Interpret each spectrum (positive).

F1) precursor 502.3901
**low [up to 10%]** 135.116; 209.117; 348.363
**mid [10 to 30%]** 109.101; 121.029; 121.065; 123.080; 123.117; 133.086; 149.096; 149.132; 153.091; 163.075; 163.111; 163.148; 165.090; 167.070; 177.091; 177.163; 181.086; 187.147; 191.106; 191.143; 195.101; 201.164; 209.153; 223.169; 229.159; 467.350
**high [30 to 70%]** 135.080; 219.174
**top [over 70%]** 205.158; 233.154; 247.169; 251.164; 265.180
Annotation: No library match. Formula candidates: C31H52NO4+, score 0.77. If C31H52NO4+: fragments: 467.350 C31H47O3+, 348.363 C24H46N+, 265.180 C16H25O3+, 251.164 C15H23O3+, 247.169 C16H23O2+, 233.154 C15H21O2+, 229.159 C16H21O+, 223.169 C14H23O2+, 219.174 C15H23O+, 209.153 C13H21O2+, 209.117 C12H17O3+, 205.158 C14H21O+, 201.164 C15H21+, 195.101 C11H15O3+, 191.143 C13H19O+, 191.106 C12H15O2+, 187.147 C14H19+, 181.086 C10H13O3+, 177.163 C13H21+, 177.091 C11H13O2+, 167.070 C9H11O3+, 165.090 C10H13O2+, 163.148 C12H19+, 163.111 C11H15O+, 163.075 C10H11O2+, 153.091 C9H13O2+, 149.132 C11H17+, 149.096 C10H13O+, 135.116 C10H15+, 135.080 C9H11O+, 123.117 C9H15+, 123.080 C8H11O+, 121.065 C8H9O+, 121.029 C7H5O2+, 109.101 C8H13+. Neutral losses: H2O + NH3 to 467.350. RT = 33.8 min

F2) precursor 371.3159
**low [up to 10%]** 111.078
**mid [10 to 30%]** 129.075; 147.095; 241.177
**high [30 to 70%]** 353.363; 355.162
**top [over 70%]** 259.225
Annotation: The ion is C22H43O4+. This scan alone may not settle the call. Much of the strong signal is not assigned to this ion. RT = 33.2 min

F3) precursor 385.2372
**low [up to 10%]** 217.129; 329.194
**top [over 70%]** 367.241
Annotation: The ion is C24H33O4+. This scan alone may not settle the call. Much of the strong signal is not assigned to this ion. RT = 32.9 min

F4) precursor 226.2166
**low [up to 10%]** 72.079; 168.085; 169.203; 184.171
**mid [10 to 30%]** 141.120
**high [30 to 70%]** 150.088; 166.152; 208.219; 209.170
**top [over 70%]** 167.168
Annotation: Best ion formula, uncertain: C14H28NO+. This scan alone may not settle the call. Much of the strong signal is not assigned to this ion. RT = 33.8 min

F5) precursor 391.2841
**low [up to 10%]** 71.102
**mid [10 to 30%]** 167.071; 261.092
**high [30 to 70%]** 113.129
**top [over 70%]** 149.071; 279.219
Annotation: The ion is C24H39O4+. This scan alone may not settle the call. Much of the strong signal is not assigned to this ion. RT = 32.7 min

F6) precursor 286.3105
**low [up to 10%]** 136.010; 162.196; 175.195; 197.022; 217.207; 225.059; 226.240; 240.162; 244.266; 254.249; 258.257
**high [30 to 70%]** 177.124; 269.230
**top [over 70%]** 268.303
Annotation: Best ion formula, uncertain: C18H40NO+. RT = 33.3 min

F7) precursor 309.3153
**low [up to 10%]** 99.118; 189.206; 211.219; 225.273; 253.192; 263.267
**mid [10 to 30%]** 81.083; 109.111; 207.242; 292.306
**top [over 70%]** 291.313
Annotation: The ion is C21H41O+. This scan alone may not settle the call. Much of the strong signal is not assigned to this ion. RT = 33.0 min

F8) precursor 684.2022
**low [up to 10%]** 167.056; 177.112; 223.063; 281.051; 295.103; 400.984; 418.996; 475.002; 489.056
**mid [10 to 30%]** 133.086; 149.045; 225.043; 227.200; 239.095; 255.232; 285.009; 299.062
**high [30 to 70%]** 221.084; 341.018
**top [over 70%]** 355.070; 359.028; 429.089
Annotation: Reads as siloxane background ion. RT = 33.1 min

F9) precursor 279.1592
**top [over 70%]** 149.023 [C8H5O3+]
Annotation: [M+H]+ of C16H22O4; a weak lead is Dibutyl phthalate, CCCCOC(=O)c1ccccc1C(=O)OCCCC or something close to it. Likely class: Benzene and substituted derivatives. RT = 33.4 min.
Chance of each structure for C16H22O4 [M+H]+: 51% Dibutyl phthalate, CCCCOC(=O)c1ccccc1C(=O)OCCCC | 7% Diisobutyl phthalate, CC(C)COC(=O)c1ccccc1C(=O)OCC(C)C | 5% MEHP, CCCCC(CC)COC(=O)c1ccccc1C(=O)O | 37% not listed

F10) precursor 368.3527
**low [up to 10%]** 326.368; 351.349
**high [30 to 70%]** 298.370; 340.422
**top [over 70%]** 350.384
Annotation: Best ion formula, uncertain: C23H46NO2+. This scan alone may not settle the call. Much of the strong signal is not assigned to this ion. RT = 33.7 min

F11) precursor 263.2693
**top [over 70%]** 132.138 [C7H18NO+]
Annotation: Best ion formula, uncertain: C14H35N2O2+. This scan alone may not settle the call. RT = 33.5 min

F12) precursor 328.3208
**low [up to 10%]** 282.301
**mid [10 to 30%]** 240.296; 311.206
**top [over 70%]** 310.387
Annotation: Best ion formula, uncertain: C20H42NO2+. Much of the strong signal is not assigned to this ion. RT = 32.8 min

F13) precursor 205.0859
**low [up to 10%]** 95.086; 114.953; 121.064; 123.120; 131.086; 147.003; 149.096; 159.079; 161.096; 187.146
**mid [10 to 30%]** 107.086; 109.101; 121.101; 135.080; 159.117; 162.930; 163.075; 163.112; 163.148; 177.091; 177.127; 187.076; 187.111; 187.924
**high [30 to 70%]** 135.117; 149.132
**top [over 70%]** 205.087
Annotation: The ion is C12H13O3+. This scan alone may not settle the call. RT = 33.7 min

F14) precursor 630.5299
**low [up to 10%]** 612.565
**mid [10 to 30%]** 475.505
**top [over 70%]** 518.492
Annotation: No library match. Formula candidates: C36H72NO7+, score 0.53. RT = 32.9 min

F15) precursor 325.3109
**low [up to 10%]** 93.070 [C7H9+]; 97.065 [C6H9O+]; 101.060 [C5H9O2+]; 107.086 [C8H11+]; 111.081 [C7H11O+]; 111.117 [C8H15+]; 113.096 [C7H13O+]; 121.101 [C9H13+]; 123.117 [C9H15+]; 125.096 [C8H13O+]; 125.132 [C9H17+]; 135.080; 135.117 [C10H15+]; 137.132 [C10H17+]; 139.112 [C9H15O+]; 149.132 [C11H17+]; 153.128 [C10H17O+]; 163.148 [C12H19+]; 177.164 [C13H21+]; 289.289 [C21H37+ (2 H2O lost)]
**mid [10 to 30%]** 95.086 [C7H11+]; 97.101 [C7H13+]; 109.101 [C8H13+]
**high [30 to 70%]** 307.300 [C21H39O+ (H2O lost)]
**top [over 70%]** 325.308 [C21H41O2+ precursor]
Annotation: Likely formula C21H40O2 ([M+H]+, ion C21H41O2+). RT = 33.6 min

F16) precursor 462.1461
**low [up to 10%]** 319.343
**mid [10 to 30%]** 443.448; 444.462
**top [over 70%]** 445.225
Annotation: Best ion formula, uncertain: C22H30ClNNaO4S+. This scan alone may not settle the call. Much of the strong signal is not assigned to this ion. RT = 32.9 min

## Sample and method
Organism or sample type: Homo sapiens
Acquired on: LTQ Orbitrap Velos
This injection: treatment: icMERS-CoV infection; material: primary lung fibroblasts; time: 48 h; method: lipidomics LC-MS/MS, HSST3 column, positive mode
Project: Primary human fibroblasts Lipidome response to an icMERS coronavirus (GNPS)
